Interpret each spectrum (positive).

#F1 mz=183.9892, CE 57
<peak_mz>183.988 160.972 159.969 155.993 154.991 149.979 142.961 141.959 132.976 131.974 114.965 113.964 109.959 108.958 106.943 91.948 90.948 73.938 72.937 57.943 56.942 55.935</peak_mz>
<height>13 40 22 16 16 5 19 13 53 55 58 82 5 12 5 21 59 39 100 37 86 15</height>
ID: Reads as inorganic or metal-containing ion. Estimated probability 0.80. RT 291 s.

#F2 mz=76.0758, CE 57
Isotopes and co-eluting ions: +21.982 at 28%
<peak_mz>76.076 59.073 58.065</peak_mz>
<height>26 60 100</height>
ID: Precursor loses H2O to 58.065. Likely Trimethylamine N-oxide, C[N+](C)(C)[O-] (C3H9NO, [M+H]+). Likely class: Organonitrogen compounds. Estimated probability 0.90. RT 328 s.
Candidates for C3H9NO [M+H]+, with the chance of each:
- Trimethylamine N-oxide, C[N+](C)(C)[O-], p=90%
- not listed, p=10%

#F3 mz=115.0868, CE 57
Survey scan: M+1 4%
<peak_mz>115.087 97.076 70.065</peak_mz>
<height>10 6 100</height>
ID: Precursor loses CH3NO to 70.065. Fragments: 97.076 C5H9N2+, 70.065 C4H8N+. Composition C5H11N2O+; not identified further. Likely class: Carboxylic acids and derivatives. Estimated probability 1.00. RT 393 s.
Candidates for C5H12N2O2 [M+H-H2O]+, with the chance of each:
- Ornithine, NCCCC(N)C(=O)O, p=30%
- not listed, p=70%

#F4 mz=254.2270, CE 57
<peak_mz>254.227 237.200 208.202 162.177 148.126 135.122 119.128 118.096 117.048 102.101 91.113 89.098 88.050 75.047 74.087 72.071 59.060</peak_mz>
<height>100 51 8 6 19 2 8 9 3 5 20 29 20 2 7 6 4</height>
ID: Precursor loses NH3 to 237.200. Formula: undetermined. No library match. RT 389 s.

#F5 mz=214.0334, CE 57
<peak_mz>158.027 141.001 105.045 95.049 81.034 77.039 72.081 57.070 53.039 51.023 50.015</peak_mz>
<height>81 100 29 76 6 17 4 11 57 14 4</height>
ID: Low-mass fragments fit 81.034 C5H5O+, 53.039 C4H5+, 51.023 C4H3+. Formula candidates: C9H9FNO2S+, score 0.48. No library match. The spectrum may be mixed. RT 686 s.

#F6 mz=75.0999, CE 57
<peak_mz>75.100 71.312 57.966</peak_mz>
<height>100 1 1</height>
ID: Ion formula probably C4H12N+. The selected precursor is its M+1 isotope peak. RT 402 s.

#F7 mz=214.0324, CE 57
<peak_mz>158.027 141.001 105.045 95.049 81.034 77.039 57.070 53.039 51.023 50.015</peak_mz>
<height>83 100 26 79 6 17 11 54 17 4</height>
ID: Formula: undetermined. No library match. The spectrum may be mixed. RT 710 s.

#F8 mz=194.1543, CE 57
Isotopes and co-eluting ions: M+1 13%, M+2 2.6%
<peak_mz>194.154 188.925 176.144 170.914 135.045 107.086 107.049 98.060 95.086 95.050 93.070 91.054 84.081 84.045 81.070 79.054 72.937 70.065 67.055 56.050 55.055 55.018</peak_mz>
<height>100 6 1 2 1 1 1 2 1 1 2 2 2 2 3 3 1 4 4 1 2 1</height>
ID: Precursor loses H2O to 176.144. Composition C12H20NO+; not identified further. Estimated probability 0.99. RT 551 s.

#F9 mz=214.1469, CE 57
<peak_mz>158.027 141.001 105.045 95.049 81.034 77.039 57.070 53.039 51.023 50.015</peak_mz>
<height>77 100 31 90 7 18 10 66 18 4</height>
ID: Formula: undetermined. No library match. The spectrum may be mixed. RT 668 s.

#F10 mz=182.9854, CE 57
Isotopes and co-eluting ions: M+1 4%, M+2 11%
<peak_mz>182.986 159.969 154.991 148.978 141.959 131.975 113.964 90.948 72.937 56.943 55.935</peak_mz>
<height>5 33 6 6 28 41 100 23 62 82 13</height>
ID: Reads as inorganic or metal-containing ion. Estimated probability 0.80. RT 243 s.

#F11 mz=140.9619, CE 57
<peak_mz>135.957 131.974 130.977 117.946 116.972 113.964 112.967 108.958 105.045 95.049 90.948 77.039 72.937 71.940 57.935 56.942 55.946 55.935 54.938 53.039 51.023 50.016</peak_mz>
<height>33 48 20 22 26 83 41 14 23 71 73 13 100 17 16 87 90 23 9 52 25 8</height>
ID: Reads as inorganic or metal-containing ion. Estimated probability 0.80. The spectrum may be mixed. RT 270 s.

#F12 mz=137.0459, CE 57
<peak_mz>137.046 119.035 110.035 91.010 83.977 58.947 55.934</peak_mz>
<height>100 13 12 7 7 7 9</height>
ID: Precursor loses H2O to 119.035, HCN to 110.035. Fragments: 119.035 C5H3N4+, 110.035 C4H4N3O+. Tentatively Allopurinol, Oc1ncnc2n[nH]cc12 (C5H4N4O, [M+H]+). The spectrum may be mixed. RT 290 s.

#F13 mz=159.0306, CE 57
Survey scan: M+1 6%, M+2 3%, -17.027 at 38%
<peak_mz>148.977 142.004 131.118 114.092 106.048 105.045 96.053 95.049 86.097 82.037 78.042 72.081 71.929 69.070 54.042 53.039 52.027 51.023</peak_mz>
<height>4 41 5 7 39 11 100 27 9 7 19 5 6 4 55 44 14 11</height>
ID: Precursor loses NH3 to 142.004. Composition C6H8NO2S+; not identified further. The selected precursor is its M+1 isotope peak. RT 387 s.

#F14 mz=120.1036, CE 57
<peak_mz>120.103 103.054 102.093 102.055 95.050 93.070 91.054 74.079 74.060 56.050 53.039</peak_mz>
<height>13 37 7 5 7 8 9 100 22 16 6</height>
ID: Low-mass fragments fit 74.060 C3H8NO+. Formula: undetermined. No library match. The spectrum may be mixed. RT 543 s.

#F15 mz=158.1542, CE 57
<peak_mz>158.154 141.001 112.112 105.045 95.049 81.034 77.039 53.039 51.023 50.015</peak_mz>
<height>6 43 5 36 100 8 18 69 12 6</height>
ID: Ion formula probably C9H20NO+. The call may need more than this one scan. Much of the strong signal is not assigned to this ion. The spectrum may be mixed. RT 316 s.

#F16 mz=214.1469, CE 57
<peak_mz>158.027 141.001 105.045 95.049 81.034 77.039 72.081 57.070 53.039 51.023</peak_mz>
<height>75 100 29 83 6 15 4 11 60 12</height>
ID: Formula: undetermined. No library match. The spectrum may be mixed. RT 507 s.

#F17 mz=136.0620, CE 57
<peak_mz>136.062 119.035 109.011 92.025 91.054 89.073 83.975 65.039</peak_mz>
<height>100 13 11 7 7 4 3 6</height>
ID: Precursor loses NH3 to 119.035. Main product ions: 119.035 C5H3N4+, 92.025 C4H2N3+. Composition C5H6N5+; not identified further. RT 272 s.

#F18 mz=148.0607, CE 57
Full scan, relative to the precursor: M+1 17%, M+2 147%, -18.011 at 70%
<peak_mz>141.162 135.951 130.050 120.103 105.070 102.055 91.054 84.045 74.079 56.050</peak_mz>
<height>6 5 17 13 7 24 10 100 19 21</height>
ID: Precursor loses H2O to 130.050, CH2O2 to 102.055, CH2O2 + H2O to 84.045. Peaks explained: 102.055 C4H8NO2+, 84.045 C4H6NO+. Likely glutamic acid, NC(CCC(=O)O)C(=O)O (C5H9NO4, [M+H]+). Likely class: Carboxylic acids and derivatives. Estimated probability 0.89. RT 521 s.
Candidates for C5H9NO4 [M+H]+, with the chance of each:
- glutamic acid, NC(CCC(=O)O)C(=O)O, p=89%
- not listed, p=11%

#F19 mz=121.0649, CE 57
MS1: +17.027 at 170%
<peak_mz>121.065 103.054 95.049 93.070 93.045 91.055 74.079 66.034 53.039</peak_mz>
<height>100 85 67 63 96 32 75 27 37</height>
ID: Precursor loses H2O to 103.054, CO to 93.070, CH2O to 91.055. Composition C8H9O+; not identified further. This scan alone may not settle the call. Estimated probability 0.98. RT 330 s.

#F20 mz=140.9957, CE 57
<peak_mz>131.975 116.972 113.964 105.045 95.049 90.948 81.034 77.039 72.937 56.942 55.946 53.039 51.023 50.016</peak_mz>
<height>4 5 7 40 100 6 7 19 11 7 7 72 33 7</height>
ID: Formula: undetermined. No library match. The spectrum may be mixed. RT 590 s.

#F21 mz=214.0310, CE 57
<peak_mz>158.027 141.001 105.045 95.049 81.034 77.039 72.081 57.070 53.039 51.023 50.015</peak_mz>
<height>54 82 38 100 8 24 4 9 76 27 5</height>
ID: Formula: undetermined. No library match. The spectrum may be mixed. RT 421 s.

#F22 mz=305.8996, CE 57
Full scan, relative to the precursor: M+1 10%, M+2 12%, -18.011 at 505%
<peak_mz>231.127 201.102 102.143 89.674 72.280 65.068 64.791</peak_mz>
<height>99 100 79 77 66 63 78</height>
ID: Reads as inorganic or metal-containing ion. This scan alone may not settle the call. Estimated probability 0.78. RT 270 s.

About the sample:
Source given for the study: Eggerthella lenta
Instrument: Thermo Q Exactive HF hybrid Orbitrap
Sample: time: 44; material: Bacterial culture supernatant; chromatography: HILIC; ACQUITY UPLC BEH Amide (150 x 2.1mm,1.7um)
Project: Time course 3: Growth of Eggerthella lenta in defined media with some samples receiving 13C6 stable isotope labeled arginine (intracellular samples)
